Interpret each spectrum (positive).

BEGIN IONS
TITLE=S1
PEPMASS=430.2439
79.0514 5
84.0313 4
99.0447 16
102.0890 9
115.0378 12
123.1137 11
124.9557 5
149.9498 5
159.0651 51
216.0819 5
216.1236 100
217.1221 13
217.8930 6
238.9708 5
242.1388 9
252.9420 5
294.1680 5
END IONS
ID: Ion formula probably C21H36NO8+. A better scan would help confirm this. (p = 0.81). Eluted at 3.8 min.
Peak formulas, by exact mass: 99.0447 C5H7O2+ | 115.0378 C5H7O3+ | 159.0651 C7H11O4+ | 216.1236 C10H18NO4+ | 217.1221 C14H17O2+ | 242.1388 C12H20NO4+ | 294.1680 C16H24NO4+

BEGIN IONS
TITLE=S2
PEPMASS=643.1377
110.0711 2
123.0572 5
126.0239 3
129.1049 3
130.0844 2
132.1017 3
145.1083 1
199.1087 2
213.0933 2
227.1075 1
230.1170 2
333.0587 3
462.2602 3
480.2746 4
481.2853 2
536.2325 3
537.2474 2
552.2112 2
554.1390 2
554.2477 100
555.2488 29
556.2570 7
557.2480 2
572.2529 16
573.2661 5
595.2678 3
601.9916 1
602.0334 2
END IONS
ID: Ion formula probably C24H28N8NaO8S2+. A better scan would help confirm this. Some main peaks are unassigned, so the spectrum may be mixed. Eluted at 4.3 min.

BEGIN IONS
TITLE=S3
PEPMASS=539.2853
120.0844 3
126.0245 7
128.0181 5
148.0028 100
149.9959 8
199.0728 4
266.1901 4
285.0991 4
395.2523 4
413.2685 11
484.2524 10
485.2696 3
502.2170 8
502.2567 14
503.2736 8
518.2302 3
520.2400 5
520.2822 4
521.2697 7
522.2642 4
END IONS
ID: Ion formula probably C26H45NNaO7S+. The selected precursor is its M+1 isotope peak. (p = 0.52). Eluted at 4.3 min.

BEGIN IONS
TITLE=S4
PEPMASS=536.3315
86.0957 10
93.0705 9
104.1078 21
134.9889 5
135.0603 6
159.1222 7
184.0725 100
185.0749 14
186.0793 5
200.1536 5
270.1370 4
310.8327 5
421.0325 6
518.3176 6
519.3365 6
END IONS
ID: Ion formula probably C26H51NO8P+. A better scan would help confirm this. (p = 0.75). Eluted at 5.4 min.
Peak formulas, by exact mass: 86.0957 C5H12N+ | 93.0705 C7H9+

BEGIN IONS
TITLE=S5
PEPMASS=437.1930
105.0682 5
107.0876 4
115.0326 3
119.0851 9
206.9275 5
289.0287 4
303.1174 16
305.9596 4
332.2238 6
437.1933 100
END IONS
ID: Ion formula C24H30NaO6+; adduct and structure open. Another ion of the same compound would help confirm this. Eluted at 6.0 min.

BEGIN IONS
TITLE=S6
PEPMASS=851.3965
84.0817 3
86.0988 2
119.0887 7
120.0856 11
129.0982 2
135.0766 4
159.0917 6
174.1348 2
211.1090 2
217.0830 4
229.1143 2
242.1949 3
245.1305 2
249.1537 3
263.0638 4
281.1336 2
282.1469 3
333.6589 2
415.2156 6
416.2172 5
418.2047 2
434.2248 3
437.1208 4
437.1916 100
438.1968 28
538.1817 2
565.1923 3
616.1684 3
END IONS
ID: Ion formula probably C48H60NaO12+. A better scan would help confirm this. (p = 0.77). Eluted at 6.0 min.
Peak formulas, by exact mass: 217.0830 C11H14NaO3+ | 415.2156 C17H35O11+ | 437.1916 C24H30NaO6+

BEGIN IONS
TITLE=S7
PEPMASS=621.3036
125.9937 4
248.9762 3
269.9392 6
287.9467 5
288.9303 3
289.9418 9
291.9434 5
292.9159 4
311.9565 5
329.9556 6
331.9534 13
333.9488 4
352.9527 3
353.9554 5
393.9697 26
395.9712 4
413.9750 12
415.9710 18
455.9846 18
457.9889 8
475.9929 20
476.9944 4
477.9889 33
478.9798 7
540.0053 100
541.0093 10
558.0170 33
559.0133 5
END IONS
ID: Ion formula C29H50O12P+; adduct and structure open. A better scan would help confirm this. Some main peaks are unassigned, so the spectrum may be mixed. Eluted at 6.3 min.

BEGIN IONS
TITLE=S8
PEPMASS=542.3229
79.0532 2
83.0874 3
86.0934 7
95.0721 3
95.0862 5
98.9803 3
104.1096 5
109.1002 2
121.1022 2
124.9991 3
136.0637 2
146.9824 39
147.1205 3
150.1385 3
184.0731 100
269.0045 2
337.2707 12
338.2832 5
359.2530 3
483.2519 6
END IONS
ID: Ion formula probably C26H50NNaO7P+. Class: Glycerophospholipids. (p = 0.87). Eluted at 6.4 min.
Peak formulas, by exact mass: 95.0862 C7H11+ | 337.2707 C19H38NaO3+ | 338.2832 C24H36N+

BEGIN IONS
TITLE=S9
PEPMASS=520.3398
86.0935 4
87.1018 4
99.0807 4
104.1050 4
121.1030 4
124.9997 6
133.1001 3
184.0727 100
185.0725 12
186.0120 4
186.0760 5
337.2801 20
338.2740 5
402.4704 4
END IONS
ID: Likely formula C26H50NO7P ([M+H]+, ion C26H51NO7P+). Class: Glycerophospholipids. (p = 0.94). Eluted at 6.4 min.
Peak formulas, by exact mass: 99.0807 C6H11O+ | 124.9997 C2H6O4P+

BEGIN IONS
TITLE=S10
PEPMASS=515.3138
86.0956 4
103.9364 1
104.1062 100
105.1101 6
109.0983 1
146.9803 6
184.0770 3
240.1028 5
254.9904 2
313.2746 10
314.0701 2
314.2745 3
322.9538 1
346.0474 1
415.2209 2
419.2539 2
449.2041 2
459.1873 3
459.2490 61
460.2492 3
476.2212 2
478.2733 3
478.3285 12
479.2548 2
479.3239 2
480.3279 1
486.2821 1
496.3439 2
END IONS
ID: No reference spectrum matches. Tentative formulas, best first: C26H47N2O6S+ (score 0.14, explains 54%). Low-mass fragments fit 104.1062 C5H14NO+. Eluted at 6.7 min.

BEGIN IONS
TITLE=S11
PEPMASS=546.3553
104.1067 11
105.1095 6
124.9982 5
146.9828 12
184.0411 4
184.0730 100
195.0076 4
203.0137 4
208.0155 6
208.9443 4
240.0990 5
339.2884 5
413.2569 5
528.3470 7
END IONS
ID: Tentatively the lipid LPC 20:3 (C28H52NO7P, [M+H]+). (p = 0.70). Eluted at 6.7 min.
Peak formulas, by exact mass: 104.1067 C5H14NO+ | 146.9828 C4H4O4P+ | 208.0155 C9H7NO3P+ | 240.0990 C8H19NO5P+ | 339.2884 C21H39O3+

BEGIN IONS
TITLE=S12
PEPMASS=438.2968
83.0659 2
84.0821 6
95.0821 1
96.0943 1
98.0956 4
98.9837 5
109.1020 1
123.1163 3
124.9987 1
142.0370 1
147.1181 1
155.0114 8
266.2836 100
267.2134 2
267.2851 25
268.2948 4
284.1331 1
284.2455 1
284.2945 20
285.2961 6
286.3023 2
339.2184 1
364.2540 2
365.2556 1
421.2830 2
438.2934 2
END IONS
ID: Tentatively the lipid LPE O-16:1 (C21H44NO6P, [M+H]+). A better scan would help confirm this. (p = 0.55). Eluted at 6.8 min.
Peak formulas, by exact mass: 98.9837 H4O4P+ | 266.2836 C18H36N+ | 284.2945 C18H38NO+ | 438.2934 C21H45NO6P+ (precursor)

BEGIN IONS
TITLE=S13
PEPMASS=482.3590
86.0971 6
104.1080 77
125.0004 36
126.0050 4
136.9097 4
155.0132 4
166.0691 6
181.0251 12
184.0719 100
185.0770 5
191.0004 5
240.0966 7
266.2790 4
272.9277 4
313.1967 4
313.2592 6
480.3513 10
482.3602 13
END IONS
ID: Likely the lipid LPC O-16:0 (C24H52NO6P, [M+H]+). A better scan would help confirm this. (p = 0.85). Eluted at 6.9 min.
Peak formulas, by exact mass: 86.0971 C5H12N+ | 125.0004 C2H6O4P+ | 181.0251 C5H10O5P+ | 482.3602 C24H53NO6P+ (precursor)

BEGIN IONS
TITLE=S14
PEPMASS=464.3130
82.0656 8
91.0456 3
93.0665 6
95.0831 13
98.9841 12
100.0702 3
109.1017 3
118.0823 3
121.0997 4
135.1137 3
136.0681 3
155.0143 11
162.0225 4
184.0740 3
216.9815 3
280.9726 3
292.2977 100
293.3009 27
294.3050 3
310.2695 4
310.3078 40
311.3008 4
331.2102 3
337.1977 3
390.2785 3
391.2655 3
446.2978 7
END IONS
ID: Tentatively the lipid LPE O-18:2 (C23H46NO6P, [M+H]+). A better scan would help confirm this. (p = 0.67). Eluted at 6.9 min.
Peak formulas, by exact mass: 82.0656 C5H8N+ | 98.9841 H4O4P+ | 292.2977 C20H38N+

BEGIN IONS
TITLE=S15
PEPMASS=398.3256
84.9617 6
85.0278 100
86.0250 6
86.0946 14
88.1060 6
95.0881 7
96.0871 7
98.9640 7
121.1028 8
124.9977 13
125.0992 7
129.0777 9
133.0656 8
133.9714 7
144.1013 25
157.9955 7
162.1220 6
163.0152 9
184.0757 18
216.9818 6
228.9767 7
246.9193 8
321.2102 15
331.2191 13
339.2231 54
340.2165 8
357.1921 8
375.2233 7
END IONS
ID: Ion formula C23H44NO4+; adduct and structure open. Eluted at 7.0 min.

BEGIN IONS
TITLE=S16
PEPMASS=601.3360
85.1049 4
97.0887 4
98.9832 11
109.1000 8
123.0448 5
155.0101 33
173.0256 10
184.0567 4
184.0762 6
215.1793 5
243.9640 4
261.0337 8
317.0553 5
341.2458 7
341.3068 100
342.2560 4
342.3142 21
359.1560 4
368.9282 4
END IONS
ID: Ion formula probably C27H54O12P+. A better scan would help confirm this. Eluted at 7.1 min.

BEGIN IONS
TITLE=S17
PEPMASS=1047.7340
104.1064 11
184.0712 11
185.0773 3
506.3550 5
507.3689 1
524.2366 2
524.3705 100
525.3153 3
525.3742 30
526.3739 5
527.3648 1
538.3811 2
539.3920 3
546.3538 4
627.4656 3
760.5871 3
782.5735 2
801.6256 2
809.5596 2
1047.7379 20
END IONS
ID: Ion formula C52H109N2O14P2+; adduct and structure open. Some main peaks are unassigned, so the spectrum may be mixed. Eluted at 7.4 min.

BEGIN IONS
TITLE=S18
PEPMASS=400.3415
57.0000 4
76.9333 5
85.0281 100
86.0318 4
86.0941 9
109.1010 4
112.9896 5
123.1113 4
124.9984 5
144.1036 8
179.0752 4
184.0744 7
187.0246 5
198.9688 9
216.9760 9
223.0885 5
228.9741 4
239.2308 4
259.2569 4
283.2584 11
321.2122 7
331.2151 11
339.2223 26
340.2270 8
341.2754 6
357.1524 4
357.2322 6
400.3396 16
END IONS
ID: Ion formula C23H46NO4+; adduct and structure open. A better scan would help confirm this. (p = 0.97). Eluted at 7.6 min.
Peak formulas, by exact mass: 85.0281 C4H5O2+ | 109.1010 C8H13+ | 400.3396 C23H46NO4+ (precursor)

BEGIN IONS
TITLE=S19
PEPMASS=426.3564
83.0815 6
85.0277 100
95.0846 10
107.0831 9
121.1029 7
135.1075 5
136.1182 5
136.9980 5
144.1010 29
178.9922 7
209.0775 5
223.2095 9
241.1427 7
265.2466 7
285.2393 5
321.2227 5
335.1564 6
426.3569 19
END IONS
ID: Ion formula C25H48NO4+; adduct and structure open. A better scan would help confirm this. (p = 0.98). Eluted at 7.8 min.
Peak formulas, by exact mass: 85.0277 C4H5O2+ | 95.0846 C7H11+ | 144.1010 C7H14NO2+ | 241.1427 C13H21O4+ | 426.3569 C25H48NO4+ (precursor)

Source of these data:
Source: Mus musculus
MS platform: maXis
Study design: Antibiotic-treated mice were gavaged with individual bile acids (glycocholic, taurocholic, tyrosocholic, or a phenylalanocholic/leucocholic/tyrosocholic mix) or vehicle. Tissues and blood from many body sites were profiled by LC-MS to map bile acid distribution.
Health: healthy
Extract: methanol-water (7:3)
Background: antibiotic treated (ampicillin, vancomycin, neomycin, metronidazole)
Treatment: vehicle gavage
Material: esophagus
Method: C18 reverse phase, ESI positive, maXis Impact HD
Project: Antibiotic Mice All Tissue
